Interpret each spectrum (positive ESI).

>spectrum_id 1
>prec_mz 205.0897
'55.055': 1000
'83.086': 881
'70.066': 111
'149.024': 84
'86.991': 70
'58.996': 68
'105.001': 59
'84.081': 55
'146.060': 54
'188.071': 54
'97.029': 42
Fragments with one fitting formula: 83.086 C6H11+. No formula scored well. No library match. Collision energy 27.5.

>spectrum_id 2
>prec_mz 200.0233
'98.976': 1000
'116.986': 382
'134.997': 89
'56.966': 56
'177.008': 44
Reads as inorganic or metal-containing ion. Collision energy 27.5.

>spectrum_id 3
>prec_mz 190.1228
'190.123': 1000 "C12H16NO+ (precursor)"
'135.068': 882 "C8H9NO+•"
'134.060': 521 "C8H8NO+ loss of C4H8"
'98.976': 407
'56.966': 395
'127.016': 324
'131.049': 318 "C9H7O+ loss of C3H9N"
'55.055': 281 "C4H7+ loss of C8H9NO"
'118.010': 212
'148.076': 199 "C9H10NO+ loss of C3H6"
'173.096': 184 "C12H13O+ loss of NH3"
'145.101': 167 "C11H13+ loss of CH3NO"
'145.065': 138 "C10H9O+ loss of C2H7N"
'116.986': 130
'70.981': 124
'136.076': 123 "C8H10NO+ loss of C4H6"
'91.055': 118 "C7H7+ loss of C5H9NO"
'131.002': 115
'149.012': 106
'85.029': 104
'110.976': 103
'185.029': 98
'73.029': 85
'107.049': 78 "C7H7O+ loss of C5H9N"
'128.986': 78
'57.034': 76 "C3H5O+ loss of C9H11N"
'79.055': 75 "C6H7+ loss of C6H9NO"
'129.018': 74
C12H16NO+; most likely C12H15NO as [M+H]+. No structure assigned. Collision energy 27.5.

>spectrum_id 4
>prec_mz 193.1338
'105.034': 1000 "C7H5O+ loss of C4H12N2"
'176.107': 610 "C11H14NO+ loss of NH3"
'72.082': 194 "C4H10N+ loss of C7H7NO"
'193.134': 156 "C11H17N2O+ (precursor)"
'105.070': 85 "C8H9+ loss of C3H8N2O"
'161.060': 69
'133.065': 56 "C9H9O+ loss of C2H8N2"
'134.060': 56 "C8H8NO+ loss of C3H9N"
'147.044': 55
'91.055': 48 "C7H7+ loss of C4H10N2O"
'175.039': 45
'95.050': 43 "C6H7O+ loss of C5H10N2"
Tentatively Aminobutyl benzamide, NCCCCNC(=O)c1ccccc1 (C11H16N2O, [M+H]+). Likely class: Benzene and substituted derivatives. Collision energy 27.5.
Possible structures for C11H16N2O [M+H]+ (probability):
Aminobutyl benzamide, NCCCCNC(=O)c1ccccc1, p=0.65
not listed, p=0.35

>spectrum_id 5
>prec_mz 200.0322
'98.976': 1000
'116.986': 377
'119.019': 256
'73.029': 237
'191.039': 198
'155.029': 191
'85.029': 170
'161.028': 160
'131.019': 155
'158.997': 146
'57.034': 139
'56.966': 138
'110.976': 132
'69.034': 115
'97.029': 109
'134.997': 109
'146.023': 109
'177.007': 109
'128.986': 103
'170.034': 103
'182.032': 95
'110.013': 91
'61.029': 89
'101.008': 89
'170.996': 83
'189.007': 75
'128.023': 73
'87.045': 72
Fragments with one fitting formula: 97.029 C5H5O2+, 87.045 C4H7O2+, 85.029 C4H5O2+. No formula scored well. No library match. Collision energy 27.5.

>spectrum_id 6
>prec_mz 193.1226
'133.101': 1000 "C10H13+ loss of C2H4O2"
'81.034': 788 "C5H5O+ loss of C7H12O"
'105.070': 755 "C8H9+ loss of C4H8O2"
'91.055': 585 "C7H7+ loss of C5H10O2"
'95.050': 426 "C6H7O+ loss of C6H10O"
'93.070': 384 "C7H9+ loss of C5H8O2"
'193.122': 368 "C12H17O2+ (precursor)"
'175.112': 343 "C12H15O+ loss of H2O"
'119.086': 342 "C9H11+ loss of C3H6O2"
'67.055': 330 "C5H7+ loss of C7H10O2"
'79.055': 309 "C6H7+ loss of C6H10O2"
'81.071': 271 "C6H9+ loss of C6H8O2"
'147.117': 270 "C11H15+ loss of CH2O2"
'161.060': 215
'131.086': 185 "C10H11+ loss of C2H6O2"
'133.065': 185 "C9H9O+ loss of C3H8O"
'157.101': 173 "C12H13+ loss of 2 H2O"
'129.070': 161 "C10H9+ loss of C2H8O2"
'83.086': 140 "C6H11+ loss of C6H6O2"
'55.055': 125 "C4H7+ loss of C8H10O2"
'95.086': 118 "C7H11+ loss of C5H6O2"
'107.086': 113 "C8H11+ loss of C4H6O2"
'149.096': 109 "C10H13O+ loss of C2H4O"
'107.050': 97 "C7H7O+ loss of C5H10O"
'109.065': 87 "C7H9O+ loss of C5H8O"
'147.081': 84 "C10H11O+ loss of C2H6O"
'69.071': 82 "C5H9+ loss of C7H8O2"
'71.050': 79 "C4H7O+ loss of C8H10O"
Tentative composition C12H17O2+. The call may need more than this one scan. Collision energy 27.5.

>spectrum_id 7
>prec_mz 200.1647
'200.165': 1000 "C11H22NO2+ (precursor)"
'98.976': 177
'81.071': 133 "C6H9+ loss of C5H13NO2"
'58.066': 102 "C3H8N+ loss of C8H14O2"
'116.986': 97
'182.154': 68 "C11H20NO+ loss of H2O"
'69.071': 59 "C5H9+ loss of C6H13NO2"
'123.117': 51 "C9H15+ loss of C2H7NO2"
'147.117': 43 "C11H15+ loss of 2 H2O + NH3"
'55.055': 38 "C4H7+ loss of C7H15NO2"
'67.055': 35 "C5H7+ loss of C6H15NO2"
'95.086': 32 "C7H11+ loss of C4H11NO2"
'134.997': 32
'112.076': 26 "C6H10NO+ loss of C5H12O"
'86.097': 25 "C5H12N+ loss of C6H10O2"
'84.081': 23 "C5H10N+ loss of C6H12O2"
'105.070': 23 "C8H9+ loss of C3H13NO2"
'121.101': 22 "C9H13+ loss of C2H9NO2"
'110.061': 21 "C6H8NO+ loss of C5H14O"
'79.055': 20 "C6H7+ loss of C5H15NO2"
'119.086': 20 "C9H11+ loss of C2H11NO2"
'83.086': 19 "C6H11+ loss of C5H11NO2"
'71.050': 15 "C4H7O+ loss of C7H15NO"
'56.966': 13
'72.082': 13 "C4H10N+ loss of C7H12O2"
'109.065': 13 "C7H9O+ loss of C4H13NO"
'70.066': 12 "C4H8N+ loss of C7H14O2"
'123.081': 12 "C8H11O+ loss of C3H11NO"
Tentative composition C11H22NO2+. The call may need more than this one scan. Collision energy 27.5.
Possible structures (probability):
11-iminoundecanoic acid, N=CCCCCCCCCCC(=O)O as [M+H]+, p=0.18
11-amino-10-hydroxyundecanoic acid, NCC(O)CCCCCCCCC(=O)O as [M+H-H2O]+, p=0.06
not listed, p=0.76

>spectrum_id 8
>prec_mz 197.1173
'107.086': 1000 "C8H11+ loss of C3H6O3"
'197.117': 805 "C11H17O3+ (precursor)"
'133.101': 622 "C10H13+ loss of CH2O2 + H2O"
'137.060': 588 "C8H9O2+ loss of C3H8O"
'179.107': 524 "C11H15O2+ loss of H2O"
'132.958': 305
'167.107': 284 "C10H15O2+ loss of CH2O"
'105.070': 269 "C8H9+ loss of C3H8O3"
'173.985': 226
'81.071': 220 "C6H9+ loss of C5H8O3"
'151.112': 218 "C10H15O+ loss of CH2O2"
'161.096': 207 "C11H13O+ loss of 2 H2O"
'155.974': 196
'93.070': 194 "C7H9+ loss of C4H8O3"
'150.969': 192
'91.055': 190 "C7H7+ loss of C4H10O3"
'119.086': 172 "C9H11+ loss of C2H6O3"
'121.102': 149 "C9H13+ loss of C2H4O3"
'111.985': 137
'125.060': 137 "C7H9O2+ loss of C4H8O"
'70.959': 107
'109.065': 105 "C7H9O+ loss of C4H8O2"
'79.055': 103 "C6H7+ loss of C5H10O3"
'149.096': 95 "C10H13O+ loss of CH4O2"
'95.086': 70 "C7H11+ loss of C4H6O3"
'109.102': 65 "C8H13+ loss of C3H4O3"
'55.055': 64 "C4H7+ loss of C7H10O3"
'135.117': 60 "C10H15+ loss of CH2O3"
Likely Loliolide, CC1(C)CC(O)CC2(C)OC(=O)C=C12 (C11H16O3, [M+H]+). Collision energy 27.5.
Possible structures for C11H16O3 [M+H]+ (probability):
Loliolide, CC1(C)CC(O)CC2(C)OC(=O)C=C12, p=0.72
CC1C2CC(C1CO)C1C(=O)OCC21, p=0.05
not listed, p=0.23

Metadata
Species named by the depositors: Solanum nigrum
Mass spectrometer: Q Exactive
Title: Reference metabolome of Solanum nigrum, several tissues, redundant spectra removed
